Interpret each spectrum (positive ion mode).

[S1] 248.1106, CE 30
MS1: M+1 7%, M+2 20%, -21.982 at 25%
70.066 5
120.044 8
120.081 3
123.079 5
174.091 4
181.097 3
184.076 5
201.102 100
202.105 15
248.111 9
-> Tentative composition C13H15N2O3+. What was isolated is the M+1 isotope of that ion. (p = 0.79). RT 194 s.

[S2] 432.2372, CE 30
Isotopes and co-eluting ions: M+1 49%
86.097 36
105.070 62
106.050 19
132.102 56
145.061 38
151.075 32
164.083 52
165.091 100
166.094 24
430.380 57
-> By mass alone: 145.061 C5H9N2O3+, 106.050 C3H8NO3+, 105.070 C8H9+, 86.097 C5H12N+. Often a marker: 86.097 (leucine or isoleucine immonium); isomers are possible. No confident formula. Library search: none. RT 197 s.

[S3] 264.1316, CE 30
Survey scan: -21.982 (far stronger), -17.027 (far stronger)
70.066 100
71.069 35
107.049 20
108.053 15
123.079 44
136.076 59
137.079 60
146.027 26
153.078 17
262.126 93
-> [M+Na]+ of C11H19N3O3; a weak lead is CC(C)CC1NC(=O)C(CCC(N)=O)NC1=O or something close to it. Class: Carboxylic acids and derivatives. This ion alone may not settle the call. (p = 0.59). RT 198 s.
Assigned peaks: 153.078 = C8H11NO2+• | 136.076 = C8H10NO+ | 108.053 = C3H7N3Na+ | 107.049 = C7H7O+ | 70.066 = C4H8N+

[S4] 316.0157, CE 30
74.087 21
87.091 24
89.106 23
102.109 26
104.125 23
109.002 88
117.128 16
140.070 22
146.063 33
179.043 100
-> No confident formula. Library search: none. The spectrum may be mixed. RT 210 s.

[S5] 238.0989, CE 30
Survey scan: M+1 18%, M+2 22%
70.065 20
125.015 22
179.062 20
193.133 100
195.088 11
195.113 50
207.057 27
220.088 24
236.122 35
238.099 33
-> Tentative composition C13H17ClNO+. This spectrum alone may not be enough to confirm it. Much of the strong signal is not assigned to this ion. RT 217 s.

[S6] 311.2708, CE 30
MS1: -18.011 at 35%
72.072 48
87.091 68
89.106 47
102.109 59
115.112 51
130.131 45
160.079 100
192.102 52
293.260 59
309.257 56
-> Neutral losses: H2O to 293.260. By mass alone: 115.112 C7H15O+. No confident formula. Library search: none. RT 217 s.

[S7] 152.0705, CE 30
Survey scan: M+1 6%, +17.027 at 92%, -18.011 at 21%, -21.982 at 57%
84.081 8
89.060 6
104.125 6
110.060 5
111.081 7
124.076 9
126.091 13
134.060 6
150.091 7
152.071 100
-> Tentative composition C8H10NO2+. RT 218 s.

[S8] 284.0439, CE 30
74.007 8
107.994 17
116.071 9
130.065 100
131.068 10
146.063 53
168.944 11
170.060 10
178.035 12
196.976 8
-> By mass alone: 130.065 C9H8N+, 116.071 C5H10NO2+. Often a marker: 130.065 (indole methylene); isomers are possible. No confident formula. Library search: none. The spectrum may be mixed. RT 221 s.

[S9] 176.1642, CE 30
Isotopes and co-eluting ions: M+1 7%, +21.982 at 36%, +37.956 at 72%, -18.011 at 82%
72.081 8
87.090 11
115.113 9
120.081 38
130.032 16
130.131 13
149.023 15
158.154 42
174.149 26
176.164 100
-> Ion C9H22NO2+, likely [M+H]+ of C9H21NO2; structure open. RT 221 s.

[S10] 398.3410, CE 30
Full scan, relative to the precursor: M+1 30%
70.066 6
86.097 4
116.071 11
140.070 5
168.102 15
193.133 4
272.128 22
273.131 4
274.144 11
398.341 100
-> Tentative composition C27H44NO+. This spectrum alone may not be enough to confirm it. RT 224 s.

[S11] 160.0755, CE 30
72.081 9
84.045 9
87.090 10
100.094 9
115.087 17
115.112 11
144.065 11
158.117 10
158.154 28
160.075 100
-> Tentative composition C10H10NO+. The spectrum may be mixed. RT 224 s.

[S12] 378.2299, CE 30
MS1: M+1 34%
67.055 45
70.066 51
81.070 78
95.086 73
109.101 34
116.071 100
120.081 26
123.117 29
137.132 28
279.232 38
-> By mass alone: 137.132 C10H17+, 123.117 C9H15+, 120.081 C8H10N+, 116.071 C5H10NO2+, 109.101 C8H13+, 95.086 C7H11+, 81.070 C6H9+, 70.066 C4H8N+, 67.055 C5H7+. Often a marker: 120.081 (phenylalanine immonium), 70.066 (proline immonium); isomers are possible. Formula candidates: C18H36NO5S+ (89% of fragment height). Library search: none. RT 224 s.

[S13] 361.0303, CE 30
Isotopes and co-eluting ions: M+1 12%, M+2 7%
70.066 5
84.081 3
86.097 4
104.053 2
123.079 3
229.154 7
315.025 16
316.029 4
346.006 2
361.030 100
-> Neutral losses: CH2O2 to 315.025. By mass alone: 86.097 C5H12N+, 84.081 C5H10N+, 70.066 C4H8N+. Often a marker: 86.097 (leucine or isoleucine immonium), 84.081 (lysine or pipecolate immonium), 70.066 (proline immonium); isomers are possible. No confident formula. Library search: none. RT 226 s.

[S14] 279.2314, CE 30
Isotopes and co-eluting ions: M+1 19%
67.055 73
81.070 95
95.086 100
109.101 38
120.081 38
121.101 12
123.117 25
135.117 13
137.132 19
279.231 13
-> Formula candidates: C18H31O2+ (78% of fragment height). Assuming C18H31O2+: main product ions: 137.132 C10H17+, 135.117 C10H15+, 123.117 C9H15+, 121.101 C9H13+, 109.101 C8H13+, 95.086 C7H11+, 81.070 C6H9+, 67.055 C5H7+. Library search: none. RT 228 s.

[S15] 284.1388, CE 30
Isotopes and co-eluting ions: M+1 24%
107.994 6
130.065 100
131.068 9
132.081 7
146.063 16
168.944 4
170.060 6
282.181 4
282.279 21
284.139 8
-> [M+H]+ of C16H17N3O2; a weak lead is cyclo(L-Trp-L-Pro), O=C1NC(Cc2c[nH]c3ccccc23)C(=O)N2CCCC12 or something close to it. (p = 0.69). RT 229 s.
Assigned peaks: 284.139 = precursor | 170.060 = C11H8NO+ | 132.081 = C9H10N+ | 130.065 = C9H8N+
Chance of each structure for C16H17N3O2 [M+H]+: cyclo(L-Trp-L-Pro), O=C1NC(Cc2c[nH]c3ccccc23)C(=O)N2CCCC12 0.31 | other 0.69

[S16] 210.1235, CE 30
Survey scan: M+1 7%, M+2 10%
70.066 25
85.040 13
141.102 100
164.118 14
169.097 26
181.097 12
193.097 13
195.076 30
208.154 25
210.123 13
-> Ion C10H16N3O2+, likely [M+H]+ of C10H15N3O2; structure open. A better scan would help confirm this. (p = 0.78). RT 230 s.
Assigned peaks: 210.123 = precursor | 193.097 = C10H13N2O2+ loss of NH3 | 181.097 = C9H13N2O2+ loss of CH3N | 169.097 = C8H13N2O2+ loss of C2H3N | 164.118 = C9H14N3+ loss of CH2O2 | 141.102 = C7H13N2O+ loss of C3H3NO | 85.040 = C3H5N2O+ | 70.066 = C4H8N+
Chance of each structure for C10H15N3O2 [M+H]+: 3-methyl-2-(pyrazin-2-ylmethylamino)butanoic acid, CC(C)C(NCc1cnccn1)C(=O)O 0.18 | other 0.82

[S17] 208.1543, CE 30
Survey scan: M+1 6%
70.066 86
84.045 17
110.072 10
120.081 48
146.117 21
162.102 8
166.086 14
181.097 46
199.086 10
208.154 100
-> Tentative composition C9H22NO4+. (p = 0.58). RT 235 s.
Assigned peaks: 208.154 = precursor | 146.117 = C7H16NO2+ loss of C2H6O2 | 120.081 = C8H10N+ loss of CH12O4 | 84.045 = C4H6NO+ | 70.066 = C4H8N+

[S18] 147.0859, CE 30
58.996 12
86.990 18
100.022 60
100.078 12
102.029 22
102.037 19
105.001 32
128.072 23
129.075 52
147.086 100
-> Neutral losses: H2O to 129.075, C2H7N to 102.029. No confident formula. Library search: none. RT 238 s.

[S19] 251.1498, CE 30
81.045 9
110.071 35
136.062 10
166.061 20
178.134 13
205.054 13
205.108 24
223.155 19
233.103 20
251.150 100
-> Tentative composition C12H19N4O2+. Class: Carboxylic acids and derivatives. (p = 0.81) The spectrum may be mixed. RT 239 s.
Assigned peaks: 251.150 = precursor | 223.155 = C11H19N4O+ loss of CO | 205.108 = C10H13N4O+ loss of C2H6O | 178.134 = C10H16N3+ loss of C2H3NO2 | 166.061 = C7H8N3O2+ loss of C5H11N | 110.071 = C5H8N3+ | 81.045 = C4H5N2+

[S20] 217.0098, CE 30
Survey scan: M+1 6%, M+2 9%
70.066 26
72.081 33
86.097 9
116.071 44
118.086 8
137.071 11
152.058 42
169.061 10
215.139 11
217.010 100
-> No confident formula. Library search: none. RT 240 s.

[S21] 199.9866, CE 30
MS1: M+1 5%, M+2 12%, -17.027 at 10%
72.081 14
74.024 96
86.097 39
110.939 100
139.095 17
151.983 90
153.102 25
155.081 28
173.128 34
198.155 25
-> Tentative composition C4H10NO2S3+. This spectrum alone may not be enough to confirm it. (p = 0.69). RT 241 s.
Assigned peaks: 151.983 = C3H6NO2S2+ loss of CH4S | 110.939 = CH3S3+ loss of C3H7NO2 | 74.024 = C2H4NO2+ | 72.081 = C4H10N+
Chance of each structure for C4H9NO2S3 [M+H]+: CSSSCC(N)C(=O)O (in silico) 0.13 | other 0.87

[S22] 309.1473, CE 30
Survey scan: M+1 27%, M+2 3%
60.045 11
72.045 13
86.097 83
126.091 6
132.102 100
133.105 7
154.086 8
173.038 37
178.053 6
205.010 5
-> By mass alone: 86.097 C5H12N+, 72.045 C3H6NO+, 60.045 C2H6NO+. Often a marker: 86.097 (leucine or isoleucine immonium); isomers are possible. Formula candidates: C12H25N2O5S+ (69% of fragment height). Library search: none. RT 241 s.

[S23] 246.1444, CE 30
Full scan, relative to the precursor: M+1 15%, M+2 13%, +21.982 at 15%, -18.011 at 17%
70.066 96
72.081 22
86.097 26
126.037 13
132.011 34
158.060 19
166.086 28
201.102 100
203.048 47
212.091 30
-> Ion C10H20N3O4+, likely [M+H]+ of C10H19N3O4; structure open. Much of the strong signal is not assigned to this ion. RT 244 s.

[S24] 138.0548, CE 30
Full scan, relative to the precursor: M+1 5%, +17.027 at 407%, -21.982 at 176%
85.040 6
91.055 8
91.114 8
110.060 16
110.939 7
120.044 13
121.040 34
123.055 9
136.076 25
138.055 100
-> The ion is C7H8NO2+. RT 246 s.

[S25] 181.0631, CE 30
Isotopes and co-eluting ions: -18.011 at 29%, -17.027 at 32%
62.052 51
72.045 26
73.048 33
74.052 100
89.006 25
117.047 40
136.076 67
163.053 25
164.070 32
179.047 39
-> Neutral losses: H2O to 163.053, CH2O2 + H2O to 117.047. By mass alone: 72.045 C3H6NO+. No confident formula. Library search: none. RT 247 s.

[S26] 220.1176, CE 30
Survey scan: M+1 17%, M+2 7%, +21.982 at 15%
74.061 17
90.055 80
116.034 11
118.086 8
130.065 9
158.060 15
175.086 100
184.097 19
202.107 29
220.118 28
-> C9H17NO5, seen as [M+H]+; assigned to pantothenic acid, CC(C)(CO)C(O)C(=O)NCCC(=O)O. (p = 0.93). RT 251 s.
Assigned peaks: 220.118 = precursor | 202.107 = C9H16NO4+ loss of H2O | 184.097 = C9H14NO3+ loss of 2 H2O | 130.065 = C9H8N+ loss of H10O5 | 118.086 = C5H12NO2+ | 116.034 = C4H6NO3+ (*C(=O)NCCC(=O)O) | 90.055 = C3H8NO2+ | 74.061 = C3H8NO+
Chance of each structure for C9H17NO5 [M+H]+: pantothenic acid, CC(C)(CO)C(O)C(=O)NCCC(=O)O 0.93 | other 0.07

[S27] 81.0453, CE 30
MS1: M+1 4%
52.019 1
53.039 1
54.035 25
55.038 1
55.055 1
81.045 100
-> Neutral losses: HCN to 54.035. Formula candidates: C4H5N2+ (81% of fragment height). If right, neutral C4H4N2, [M+H]+. Assuming C4H5N2+: fragments: 54.035 C3H4N+, 52.019 C3H2N+. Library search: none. RT 255 s.

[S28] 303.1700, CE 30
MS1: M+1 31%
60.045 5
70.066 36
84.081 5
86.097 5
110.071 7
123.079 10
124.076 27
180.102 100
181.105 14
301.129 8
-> Tentative composition C17H23N2O3+. This spectrum alone may not be enough to confirm it. (p = 0.84). RT 257 s.
Assigned peaks: 180.102 = C10H14NO2+ | 124.076 = C7H10NO+ | 86.097 = C5H12N+ | 84.081 = C5H10N+ | 70.066 = C4H8N+ | 60.045 = C2H6NO+
Chance of each structure for C17H22N2O3 [M+H]+: CCC1=C(C)C(=O)NC1=Cc1[nH]c(C)c(CCC(=O)O)c1C 0.15 | CCC1=C(CC)C(=Cc2[nH]cc(CCC(=O)O)c2C)NC1=O 0.03 | other 0.82

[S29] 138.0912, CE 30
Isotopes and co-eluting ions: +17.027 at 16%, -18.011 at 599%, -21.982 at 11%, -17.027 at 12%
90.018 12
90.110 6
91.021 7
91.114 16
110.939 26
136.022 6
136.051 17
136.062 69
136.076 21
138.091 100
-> Tentative composition C8H12NO+. RT 257 s.

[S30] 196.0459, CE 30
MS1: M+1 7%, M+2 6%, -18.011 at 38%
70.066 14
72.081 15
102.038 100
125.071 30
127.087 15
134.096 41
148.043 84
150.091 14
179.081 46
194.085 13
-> Neutral losses: CH4S to 148.043. No confident formula. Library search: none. RT 263 s.

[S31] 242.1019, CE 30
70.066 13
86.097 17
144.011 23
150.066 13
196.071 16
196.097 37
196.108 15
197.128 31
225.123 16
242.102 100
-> Tentative composition C11H16NO5+. The spectrum may be mixed. RT 263 s.

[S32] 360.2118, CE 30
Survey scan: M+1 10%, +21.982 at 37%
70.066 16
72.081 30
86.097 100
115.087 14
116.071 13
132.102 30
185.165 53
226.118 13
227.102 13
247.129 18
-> [M+H]+ of C16H29N3O6; a weak lead is Leu-Val-Glu, CC(C)CC(N)C(=O)NC(C(=O)NC(CCC(=O)O)C(=O)O)C(C)C or something close to it. Class: Polypeptides. (p = 0.50). RT 265 s.
Assigned peaks: 247.129 = C10H19N2O5+ | 227.102 = C10H15N2O4+ | 226.118 = C10H16N3O3+ | 185.165 = C10H21N2O+ | 132.102 = C6H14NO2+ | 116.071 = C5H10NO2+ | 115.087 = C5H11N2O+ | 86.097 = C5H12N+ | 72.081 = C4H10N+ | 70.066 = C4H8N+
Chance of each structure for C16H29N3O6 [M+H]+: Val-Ile-Glu, CCC(C)C(NC(=O)C(N)C(C)C)C(=O)NC(CCC(=O)O)C(=O)O 0.06 | Leu-Val-Glu, CC(C)CC(N)C(=O)NC(C(=O)NC(CCC(=O)O)C(=O)O)C(C)C 0.04 | Ile-Val-Glu, CCC(C)C(N)C(=O)NC(C(=O)NC(CCC(=O)O)C(=O)O)C(C)C 0.04 | other 0.86

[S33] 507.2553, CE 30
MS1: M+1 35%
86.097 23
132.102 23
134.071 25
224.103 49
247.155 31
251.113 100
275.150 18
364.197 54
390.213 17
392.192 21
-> By mass alone: 134.071 C7H8N3+, 86.097 C5H12N+. Often a marker: 86.097 (leucine or isoleucine immonium); isomers are possible. No confident formula. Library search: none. RT 266 s.

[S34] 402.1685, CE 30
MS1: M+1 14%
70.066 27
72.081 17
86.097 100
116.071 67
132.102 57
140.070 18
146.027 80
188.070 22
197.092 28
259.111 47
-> By mass alone: 116.071 C5H10NO2+, 86.097 C5H12N+, 72.081 C4H10N+, 70.066 C4H8N+. Often a marker: 86.097 (leucine or isoleucine immonium), 70.066 (proline immonium); isomers are possible. Formula candidates: C17H28N3O6S+ (94% of fragment height). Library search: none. RT 266 s.

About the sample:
Organism: Mus musculus gut microbiota
MS platform: Thermo Q Exactive Orbitrap
This injection: time: 24 h; material: culture medium of fecal microbiota; dose: 4 g/L; treatment: 13C-cellulose; method: HILIC positive mode; matrix: Media
Study: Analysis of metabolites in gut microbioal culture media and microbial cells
